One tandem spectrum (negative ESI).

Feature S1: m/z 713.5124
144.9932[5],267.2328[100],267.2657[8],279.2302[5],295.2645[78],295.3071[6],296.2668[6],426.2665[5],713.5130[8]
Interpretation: Best ion formula, uncertain: C40H74O8P-. Estimated probability 0.78. It comes off at 762 s. Energy setting: 30.
Chance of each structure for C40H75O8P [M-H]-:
- CCCCCCCC=CCCCCCCCC(=O)OCC(COP(=O)(O)OC)OC(=O)CCCCCCCC=CCCCCCCCCC, p=0.22
- CCCCCCC=CCCCCCCCC(=O)OCC(COP(=O)(O)OCC)OC(=O)CCCCCCCC=CCCCCCCCCC, p=0.04
- something else, p=0.74
Fragment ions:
- 267.2328 C17H31O2-
- 295.2645 C19H35O2-
- 713.5130 C40H74O8P- (precursor)

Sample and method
Source: Caenorhabditis elegans
MS platform: Thermo Orbitrap ID-X Tribrid
Medium: NGM plates with OP50, 51 mM NaCl
Method: negative mode lipidomics, C18
Material: whole worms (day 1 adults)
Time: day 1 adult
Genotype: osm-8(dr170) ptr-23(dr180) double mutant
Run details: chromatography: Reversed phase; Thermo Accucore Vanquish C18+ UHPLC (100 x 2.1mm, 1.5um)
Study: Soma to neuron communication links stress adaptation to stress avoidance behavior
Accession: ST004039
